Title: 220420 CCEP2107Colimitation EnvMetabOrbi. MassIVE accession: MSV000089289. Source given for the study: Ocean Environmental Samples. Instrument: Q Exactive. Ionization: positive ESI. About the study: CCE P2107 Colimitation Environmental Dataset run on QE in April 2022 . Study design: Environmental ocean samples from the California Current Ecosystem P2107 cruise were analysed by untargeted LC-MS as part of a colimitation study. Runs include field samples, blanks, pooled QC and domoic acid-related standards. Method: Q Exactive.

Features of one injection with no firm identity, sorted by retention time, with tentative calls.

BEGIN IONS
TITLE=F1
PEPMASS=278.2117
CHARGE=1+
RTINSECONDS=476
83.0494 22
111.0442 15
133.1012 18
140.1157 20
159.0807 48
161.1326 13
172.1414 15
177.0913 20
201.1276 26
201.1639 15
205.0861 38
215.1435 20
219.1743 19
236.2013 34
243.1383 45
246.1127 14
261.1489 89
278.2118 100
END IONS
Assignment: Ion formula C17H28NO2+; adduct and structure open. This scan alone may not settle the call.

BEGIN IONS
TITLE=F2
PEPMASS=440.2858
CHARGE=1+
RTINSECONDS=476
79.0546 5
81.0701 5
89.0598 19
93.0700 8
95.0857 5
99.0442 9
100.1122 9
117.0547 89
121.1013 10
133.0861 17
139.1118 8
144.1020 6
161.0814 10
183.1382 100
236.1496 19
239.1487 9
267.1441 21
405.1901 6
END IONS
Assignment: Ion C20H42NO9+, likely [M+NH4]+ of C20H38O9; structure open. Estimated probability 0.85.
Fragment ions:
  79.0546 C6H7+
  81.0701 C6H9+
  89.0598 C4H9O2+
  93.0700 C7H9+
  95.0857 C7H11+
  99.0442 C5H7O2+
  117.0547 C5H9O3+
  121.1013 C9H13+
  133.0861 C6H13O3+
  139.1118 C9H15O+
  161.0814 C7H13O4+
  183.1382 C11H19O2+
  236.1496 C10H22NO5+
  239.1487 C10H23O6+
  267.1441 C11H23O7+ (C9H19NO2 lost)

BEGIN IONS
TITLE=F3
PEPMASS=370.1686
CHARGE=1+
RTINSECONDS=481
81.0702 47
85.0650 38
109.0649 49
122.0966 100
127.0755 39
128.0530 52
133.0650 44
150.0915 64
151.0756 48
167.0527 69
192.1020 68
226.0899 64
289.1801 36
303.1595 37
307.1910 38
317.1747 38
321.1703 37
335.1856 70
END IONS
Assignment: Ion C18H28NO5S+, likely [M+H]+ of C18H27NO5S; structure open. Estimated probability 0.74.
Fragment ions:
  81.0702 C6H9+
  85.0650 C5H9O+
  109.0649 C7H9O+
  122.0966 C8H12N+
  127.0755 C7H11O2+
  128.0530 C6H10NS+
  133.0650 C9H9O+
  150.0915 C9H12NO+
  151.0756 C9H11O2+
  167.0527 C9H11OS+
  192.1020 C11H14NO2+ (C7H14O3S lost)
  226.0899 C11H16NO2S+ (C7H12O3 lost)
  289.1801 C18H25O3+ (H3NO2S lost)
  303.1595 C18H23O4+ (H5NOS lost)
  307.1910 C18H27O4+ (HNOS lost)
  321.1703 C18H25O5+ (H3NS lost)

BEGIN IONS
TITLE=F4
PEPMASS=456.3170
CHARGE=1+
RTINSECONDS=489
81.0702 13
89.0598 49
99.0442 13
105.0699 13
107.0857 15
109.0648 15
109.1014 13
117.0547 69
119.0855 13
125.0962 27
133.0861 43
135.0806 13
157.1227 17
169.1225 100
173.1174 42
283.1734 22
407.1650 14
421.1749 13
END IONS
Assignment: Ion C21H46NO9+, likely [M+NH4]+ of C21H42O9; structure open. Likely class: Fatty Acyls. This scan alone may not settle the call. Estimated probability 0.93.
Fragment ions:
  81.0702 C6H9+
  89.0598 C4H9O2+
  99.0442 C5H7O2+
  105.0699 C8H9+
  107.0857 C8H11+
  109.0648 C7H9O+
  109.1014 C8H13+
  117.0547 C5H9O3+
  119.0855 C9H11+
  125.0962 C8H13O+
  133.0861 C6H13O3+
  135.0806 C9H11O+
  157.1227 C9H17O2+
  169.1225 C10H17O2+
  173.1174 C9H17O3+

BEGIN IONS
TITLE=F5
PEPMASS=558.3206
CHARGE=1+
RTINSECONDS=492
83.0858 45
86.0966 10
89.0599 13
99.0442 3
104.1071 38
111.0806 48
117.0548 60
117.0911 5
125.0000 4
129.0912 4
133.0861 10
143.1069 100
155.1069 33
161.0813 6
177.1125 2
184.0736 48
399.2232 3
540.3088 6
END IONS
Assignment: Probably PC 20:4, C28H48NO8P, as [M+H]+. Estimated probability 0.76.
Fragment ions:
  83.0858 C6H11+
  86.0966 C5H12N+
  104.1071 C5H14NO+
  111.0806 C7H11O+
  117.0548 C5H9O3+
  117.0911 C6H13O2+
  129.0912 C7H13O2+
  143.1069 C8H15O2+
  155.1069 C9H15O2+
  161.0813 C7H13O4+
  184.0736 C5H15NO4P+
  540.3088 C28H47NO7P+ (H2O lost)

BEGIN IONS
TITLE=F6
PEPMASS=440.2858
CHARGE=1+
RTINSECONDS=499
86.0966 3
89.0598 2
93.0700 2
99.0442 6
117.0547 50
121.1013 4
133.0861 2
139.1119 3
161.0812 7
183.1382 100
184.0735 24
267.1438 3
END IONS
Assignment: Ion C20H42NO9+, likely [M+NH4]+ of C20H38O9; structure open. Estimated probability 0.87.
Fragment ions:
  99.0442 C5H7O2+
  117.0547 C5H9O3+
  161.0812 C7H13O4+
  183.1382 C11H19O2+
  184.0735 C9H12O4+•

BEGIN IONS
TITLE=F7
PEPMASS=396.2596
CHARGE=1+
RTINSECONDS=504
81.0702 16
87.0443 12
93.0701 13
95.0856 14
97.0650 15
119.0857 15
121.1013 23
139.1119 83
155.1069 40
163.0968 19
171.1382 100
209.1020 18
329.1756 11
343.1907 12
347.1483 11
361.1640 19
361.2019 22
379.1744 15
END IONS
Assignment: Best ion formula, uncertain: C18H38NO8+. Estimated probability 0.56.
Fragment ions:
  81.0702 C6H9+
  87.0443 C4H7O2+
  93.0701 C7H9+
  95.0856 C7H11+
  97.0650 C6H9O+
  119.0857 C9H11+
  121.1013 C9H13+
  139.1119 C9H15O+
  155.1069 C9H15O2+
  163.0968 C7H15O4+
  171.1382 C10H19O2+
  209.1020 C8H17O6+ (C10H21NO2 lost)

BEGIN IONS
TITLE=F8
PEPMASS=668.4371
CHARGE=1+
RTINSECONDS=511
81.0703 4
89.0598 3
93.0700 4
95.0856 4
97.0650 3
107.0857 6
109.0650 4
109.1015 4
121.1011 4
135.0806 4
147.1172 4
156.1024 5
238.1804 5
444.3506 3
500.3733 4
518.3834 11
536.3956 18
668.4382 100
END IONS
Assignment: Best ion formula, uncertain: C36H62NO10+. Estimated probability 0.66.
Fragment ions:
  81.0703 C6H9+
  93.0700 C7H9+
  95.0856 C7H11+
  97.0650 C6H9O+
  107.0857 C8H11+
  109.0650 C7H9O+
  109.1015 C8H13+
  121.1011 C9H13+
  135.0806 C9H11O+
  147.1172 C11H15+
  156.1024 C8H14NO2+
  238.1804 C14H24NO2+
  500.3733 C31H50NO4+ (C5H12O6 lost)
  518.3834 C31H52NO5+ (C5H10O5 lost)
  536.3956 C31H54NO6+ (C5H8O4 lost)
  668.4382 C36H62NO10+ (precursor)

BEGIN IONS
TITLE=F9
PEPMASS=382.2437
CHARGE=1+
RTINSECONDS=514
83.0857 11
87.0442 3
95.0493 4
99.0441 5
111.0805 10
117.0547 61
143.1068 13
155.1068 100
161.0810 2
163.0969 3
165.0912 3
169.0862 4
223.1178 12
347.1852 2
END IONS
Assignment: Ion C17H36NO8+, likely [M+NH4]+ of C17H32O8; structure open. Estimated probability 0.86.
Fragment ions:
  83.0857 C6H11+
  95.0493 C6H7O+
  99.0441 C5H7O2+
  111.0805 C7H11O+
  117.0547 C5H9O3+
  143.1068 C8H15O2+
  155.1068 C9H15O2+
  169.0862 C9H13O3+
  223.1178 C9H19O6+ (C8H17NO2 lost)

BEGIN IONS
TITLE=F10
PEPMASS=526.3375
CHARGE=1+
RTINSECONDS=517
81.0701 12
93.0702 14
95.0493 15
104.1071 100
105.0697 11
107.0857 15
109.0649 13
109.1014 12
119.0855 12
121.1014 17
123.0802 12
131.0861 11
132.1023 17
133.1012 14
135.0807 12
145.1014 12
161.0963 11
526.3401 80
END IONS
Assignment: Best ion formula, uncertain: C28H48NO8+. Estimated probability 0.57.
Fragment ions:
  81.0701 C6H9+
  93.0702 C7H9+
  95.0493 C6H7O+
  104.1071 C5H14NO+
  105.0697 C8H9+
  107.0857 C8H11+
  109.0649 C7H9O+
  109.1014 C8H13+
  119.0855 C9H11+
  121.1014 C9H13+
  123.0802 C8H11O+
  131.0861 C10H11+
  132.1023 C6H14NO2+
  133.1012 C10H13+
  135.0807 C9H11O+
  145.1014 C11H13+
  161.0963 C11H13O+
  526.3401 C28H48NO8+ (precursor)

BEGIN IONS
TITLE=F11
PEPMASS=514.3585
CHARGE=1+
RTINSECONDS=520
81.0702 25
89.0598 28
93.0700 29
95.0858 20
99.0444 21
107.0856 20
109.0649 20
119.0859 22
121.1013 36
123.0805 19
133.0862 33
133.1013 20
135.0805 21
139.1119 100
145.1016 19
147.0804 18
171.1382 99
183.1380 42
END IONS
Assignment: Candidate ion formulas, none certain: C24H52NO10+ (score 0.52, explains 100%). Top candidate: [M+NH4]+ of C24H48O10. Assuming C24H52NO10+: peaks explained: 183.1380 C11H19O2+, 171.1382 C10H19O2+, 147.0804 C10H11O+, 145.1016 C11H13+, 139.1119 C9H15O+, 135.0805 C9H11O+, 133.1013 C10H13+, 133.0862 C6H13O3+, 123.0805 C8H11O+, 121.1013 C9H13+, 119.0859 C9H11+, 109.0649 C7H9O+, 107.0856 C8H11+, 99.0444 C5H7O2+, 95.0858 C7H11+, 93.0700 C7H9+, 89.0598 C4H9O2+, 81.0702 C6H9+.

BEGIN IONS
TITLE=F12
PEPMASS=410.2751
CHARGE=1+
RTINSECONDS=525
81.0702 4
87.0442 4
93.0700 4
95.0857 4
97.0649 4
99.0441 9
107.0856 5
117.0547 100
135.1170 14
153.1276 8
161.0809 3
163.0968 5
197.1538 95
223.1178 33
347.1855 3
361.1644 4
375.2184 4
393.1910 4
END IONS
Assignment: Best ion formula, uncertain: C19H40NO8+. Estimated probability 0.72.
Fragment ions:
  81.0702 C6H9+
  93.0700 C7H9+
  99.0441 C5H7O2+
  107.0856 C8H11+
  117.0547 C5H9O3+
  135.1170 C10H15+
  153.1276 C10H17O+
  163.0968 C7H15O4+
  197.1538 C12H21O2+
  223.1178 C9H19O6+ (C10H21NO2 lost)

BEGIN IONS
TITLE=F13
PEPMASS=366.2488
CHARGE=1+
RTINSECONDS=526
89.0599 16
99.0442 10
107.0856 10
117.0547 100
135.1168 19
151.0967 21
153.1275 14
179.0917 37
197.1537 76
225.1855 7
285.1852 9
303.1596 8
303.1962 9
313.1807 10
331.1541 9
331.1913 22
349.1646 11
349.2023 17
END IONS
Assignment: Ion C17H36NO7+, likely [M+NH4]+ of C17H32O7; structure open. Estimated probability 0.82.
Fragment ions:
  89.0599 C4H9O2+
  99.0442 C5H7O2+
  107.0856 C8H11+
  117.0547 C5H9O3+
  135.1168 C10H15+
  151.0967 C6H15O4+
  153.1275 C10H17O+
  179.0917 C7H15O5+ (C10H21NO2 lost)
  197.1537 C12H21O2+ (C5H15NO5 lost)
  225.1855 C14H25O2+ (C3H11NO5 lost)

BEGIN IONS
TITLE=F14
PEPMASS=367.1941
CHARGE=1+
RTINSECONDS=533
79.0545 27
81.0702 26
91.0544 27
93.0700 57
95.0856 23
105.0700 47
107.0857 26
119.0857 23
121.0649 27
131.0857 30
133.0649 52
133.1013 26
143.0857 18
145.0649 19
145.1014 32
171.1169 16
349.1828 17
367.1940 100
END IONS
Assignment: Neutral losses: H2O to 349.1828. Candidate ion formulas, none certain: C20H31O4S+ (score 0.82, explains 100%); C23H28ClN2+ (score 0.15, explains 92%). Top candidate: [M+H]+ of C20H30O4S. Assuming C20H31O4S+: peaks explained: 349.1828 C20H29O3S+, 171.1169 C13H15+, 145.1014 C11H13+, 145.0649 C10H9O+, 143.0857 C11H11+, 133.1013 C10H13+, 133.0649 C9H9O+, 131.0857 C10H11+, 121.0649 C8H9O+, 119.0857 C9H11+, 107.0857 C8H11+, 105.0700 C8H9+, 95.0856 C7H11+, 93.0700 C7H9+, 91.0544 C7H7+, 81.0702 C6H9+, 79.0545 C6H7+.

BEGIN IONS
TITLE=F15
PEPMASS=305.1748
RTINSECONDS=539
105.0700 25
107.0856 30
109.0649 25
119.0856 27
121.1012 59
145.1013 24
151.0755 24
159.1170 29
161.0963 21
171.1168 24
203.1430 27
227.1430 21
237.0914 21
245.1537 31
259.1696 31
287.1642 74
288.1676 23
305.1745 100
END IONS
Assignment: Tentatively C=C1CCC(C2CC(=O)OC2=O)C(=O)CCC2C1CC2(C)C or a related isomer (C18H24O4, [M+H]+). Estimated probability 0.52.
Fragment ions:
  105.0700 C8H9+
  107.0856 C8H11+ (C10H14O4 lost)
  109.0649 C7H9O+ (C11H16O3 lost)
  119.0856 C9H11+ (C9H14O4 lost)
  121.1012 C9H13+ (C9H12O4 lost)
  145.1013 C11H13+ (C7H12O4 lost)
  151.0755 C9H11O2+ (C9H14O2 lost)
  159.1170 C12H15+ (C6H10O4 lost)
  161.0963 C11H13O+ (C7H12O3 lost)
  171.1168 C13H15+ (C5H10O4 lost)
  203.1430 C14H19O+ (C4H6O3 lost)
  227.1430 C16H19O+ (C2H6O3 lost)
  245.1537 C16H21O2+ (C2H4O2 lost)
  259.1696 C17H23O2+ (CH2O2 lost)
  287.1642 C18H23O3+ (H2O lost)
  305.1745 C18H25O4+ (precursor)
Structure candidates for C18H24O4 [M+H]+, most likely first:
  11% C=C1CCC(C2CC(=O)OC2=O)C(=O)CCC2C1CC2(C)C
  89% something else

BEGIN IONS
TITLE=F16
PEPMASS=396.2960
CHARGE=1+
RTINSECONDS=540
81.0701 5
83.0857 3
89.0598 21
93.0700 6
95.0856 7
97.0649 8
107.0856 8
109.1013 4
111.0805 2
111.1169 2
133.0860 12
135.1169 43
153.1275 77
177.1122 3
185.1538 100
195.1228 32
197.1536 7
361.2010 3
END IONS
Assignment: Ion C19H42NO7+, likely [M+NH4]+ of C19H38O7; structure open. This scan alone may not settle the call. Estimated probability 0.89.
Fragment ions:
  81.0701 C6H9+
  89.0598 C4H9O2+
  93.0700 C7H9+
  95.0856 C7H11+
  97.0649 C6H9O+
  107.0856 C8H11+
  133.0860 C6H13O3+
  135.1169 C10H15+
  153.1275 C10H17O+
  185.1538 C11H21O2+
  195.1228 C8H19O5+
  197.1536 C12H21O2+ (C7H21NO5 lost)

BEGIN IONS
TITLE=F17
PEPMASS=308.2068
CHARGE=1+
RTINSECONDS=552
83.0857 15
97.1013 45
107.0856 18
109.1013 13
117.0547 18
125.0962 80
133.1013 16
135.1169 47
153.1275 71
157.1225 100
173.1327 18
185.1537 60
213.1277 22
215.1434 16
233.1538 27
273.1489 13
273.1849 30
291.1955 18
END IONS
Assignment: Best ion formula, uncertain: C14H30NO6+. Estimated probability 0.56.
Fragment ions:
  83.0857 C6H11+
  97.1013 C7H13+
  107.0856 C8H11+
  109.1013 C8H13+ (C6H17NO6 lost)
  117.0547 C5H9O3+ (C9H21NO3 lost)
  125.0962 C8H13O+ (C6H17NO5 lost)
  133.1013 C10H13+ (C4H17NO6 lost)
  135.1169 C10H15+ (C4H15NO6 lost)
  153.1275 C10H17O+ (C4H13NO5 lost)
  157.1225 C9H17O2+ (C5H13NO4 lost)
  173.1327 C13H17+ (CH13NO6 lost)
  185.1537 C11H21O2+ (C3H9NO4 lost)

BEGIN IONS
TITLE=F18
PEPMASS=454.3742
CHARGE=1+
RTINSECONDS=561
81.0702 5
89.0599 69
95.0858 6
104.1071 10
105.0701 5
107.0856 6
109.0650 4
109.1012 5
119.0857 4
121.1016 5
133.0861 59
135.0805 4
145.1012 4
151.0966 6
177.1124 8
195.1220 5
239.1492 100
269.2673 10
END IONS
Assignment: Tentatively CCCCCCCCCCCOCCOCCOCCOCCOCCOCCO or a related isomer (C23H48O7, [M+NH4]+). Estimated probability 0.52.
Fragment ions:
  81.0702 C6H9+
  89.0599 C4H9O2+
  95.0858 C7H11+
  105.0701 C8H9+
  107.0856 C8H11+
  109.1012 C8H13+
  119.0857 C9H11+
  121.1016 C9H13+
  133.0861 C6H13O3+
  145.1012 C11H13+
  151.0966 C6H15O4+
  177.1124 C8H17O4+
  195.1220 C8H19O5+
  239.1492 C10H23O6+

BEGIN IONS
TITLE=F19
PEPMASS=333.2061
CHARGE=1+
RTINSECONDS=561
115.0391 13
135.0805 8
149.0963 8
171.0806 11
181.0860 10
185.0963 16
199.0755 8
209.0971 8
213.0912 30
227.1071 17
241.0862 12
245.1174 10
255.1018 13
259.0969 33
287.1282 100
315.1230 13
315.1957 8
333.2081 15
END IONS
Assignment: Best ion formula, uncertain: C20H29O4+. Much of the strong signal is not assigned to this ion.

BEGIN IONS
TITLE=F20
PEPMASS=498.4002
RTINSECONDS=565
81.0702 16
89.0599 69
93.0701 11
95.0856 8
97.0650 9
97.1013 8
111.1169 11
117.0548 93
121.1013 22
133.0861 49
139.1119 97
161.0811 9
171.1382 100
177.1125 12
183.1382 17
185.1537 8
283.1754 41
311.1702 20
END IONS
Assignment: Ion C25H56NO8+, likely [M+NH4]+ of C25H52O8; structure open. This scan alone may not settle the call. Estimated probability 0.86.
Fragment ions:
  81.0702 C6H9+
  89.0599 C4H9O2+
  93.0701 C7H9+
  95.0856 C7H11+
  97.0650 C6H9O+
  97.1013 C7H13+
  111.1169 C8H15+
  117.0548 C5H9O3+
  121.1013 C9H13+
  133.0861 C6H13O3+
  139.1119 C9H15O+
  161.0811 C7H13O4+
  171.1382 C10H19O2+
  177.1125 C8H17O4+
  183.1382 C11H19O2+
  185.1537 C11H21O2+
  283.1754 C12H27O7+

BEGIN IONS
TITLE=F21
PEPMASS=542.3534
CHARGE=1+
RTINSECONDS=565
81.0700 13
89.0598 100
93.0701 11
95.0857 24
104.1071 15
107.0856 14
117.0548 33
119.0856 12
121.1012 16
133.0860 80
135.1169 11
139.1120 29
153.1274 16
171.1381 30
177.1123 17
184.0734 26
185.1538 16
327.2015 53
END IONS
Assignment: Candidate ion formulas, none certain: C25H52NO11+ (score 0.63, explains 100%). Assuming C25H52NO11+: fragment formulas: 327.2015 C14H31O8+, 185.1538 C11H21O2+, 177.1123 C8H17O4+, 171.1381 C10H19O2+, 153.1274 C10H17O+, 139.1120 C9H15O+, 135.1169 C10H15+, 133.0860 C6H13O3+, 121.1012 C9H13+, 119.0856 C9H11+, 117.0548 C5H9O3+, 107.0856 C8H11+, 95.0857 C7H11+, 93.0701 C7H9+, 89.0598 C4H9O2+, 81.0700 C6H9+.

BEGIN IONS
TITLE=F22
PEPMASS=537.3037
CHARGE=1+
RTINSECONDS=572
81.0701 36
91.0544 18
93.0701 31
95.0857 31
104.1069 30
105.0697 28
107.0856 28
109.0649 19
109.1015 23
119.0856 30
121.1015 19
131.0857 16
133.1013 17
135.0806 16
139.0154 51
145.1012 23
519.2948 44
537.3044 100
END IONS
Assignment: Low-mass fragments fit 145.1012 C11H13+, 135.0806 C9H11O+, 133.1013 C10H13+, 131.0857 C10H11+, 121.1015 C9H13+, 119.0856 C9H11+, 109.1015 C8H13+, 109.0649 C7H9O+, 107.0856 C8H11+, 105.0697 C8H9+, 104.1069 C5H14NO+, 95.0857 C7H11+, 93.0701 C7H9+, 91.0544 C7H7+, 81.0701 C6H9+. Commonly read as 104.1069 (choline), 91.0544 (benzyl or tropylium), though other structures fit.

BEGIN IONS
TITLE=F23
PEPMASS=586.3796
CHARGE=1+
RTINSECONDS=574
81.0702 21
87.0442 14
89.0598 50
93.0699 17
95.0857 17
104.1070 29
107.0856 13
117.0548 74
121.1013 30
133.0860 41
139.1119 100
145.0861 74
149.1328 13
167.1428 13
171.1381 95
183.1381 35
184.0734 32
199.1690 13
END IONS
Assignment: Low-mass fragments fit 171.1381 C10H19O2+, 167.1428 C11H19O+, 149.1328 C11H17+, 145.0861 C7H13O3+, 139.1119 C9H15O+, 133.0860 C6H13O3+, 121.1013 C9H13+, 117.0548 C5H9O3+, 107.0856 C8H11+, 104.1070 C5H14NO+, 95.0857 C7H11+, 93.0699 C7H9+, 89.0598 C4H9O2+, 87.0442 C4H7O2+, 81.0702 C6H9+. Commonly read as 133.0860 (polyethylene glycol unit), 104.1070 (choline), 89.0598 (polyethylene glycol unit), though other structures fit. Candidate ion formulas, none certain: C27H56NO12+ (score 0.50, explains 100%).

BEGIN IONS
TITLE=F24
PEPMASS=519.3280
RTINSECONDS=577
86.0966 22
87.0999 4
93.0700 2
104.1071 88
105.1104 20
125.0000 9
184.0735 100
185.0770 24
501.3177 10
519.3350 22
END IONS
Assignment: Probably LPC 18:3, C26H48NO7P, as [M+H]+. What was isolated is the M+1 isotope of that ion. Estimated probability 0.70.

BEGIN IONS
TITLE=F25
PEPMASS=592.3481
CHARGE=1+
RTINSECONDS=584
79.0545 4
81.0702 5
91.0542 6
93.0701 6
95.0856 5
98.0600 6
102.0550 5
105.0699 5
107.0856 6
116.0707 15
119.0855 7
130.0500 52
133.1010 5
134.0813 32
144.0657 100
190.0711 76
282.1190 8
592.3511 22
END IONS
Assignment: Best ion formula, uncertain: C32H50NO9+. This scan alone may not settle the call. Estimated probability 0.81.
Fragment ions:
  79.0545 C6H7+
  81.0702 C6H9+
  91.0542 C7H7+
  93.0701 C7H9+
  95.0856 C7H11+
  98.0600 C5H8NO+
  102.0550 C4H8NO2+
  105.0699 C8H9+
  107.0856 C8H11+
  116.0707 C5H10NO2+
  119.0855 C9H11+
  130.0500 C5H8NO3+
  133.1010 C10H13+
  134.0813 C5H12NO3+
  144.0657 C6H10NO3+
  190.0711 C7H12NO5+
  282.1190 C10H20NO8+
  592.3511 C32H50NO9+ (precursor)
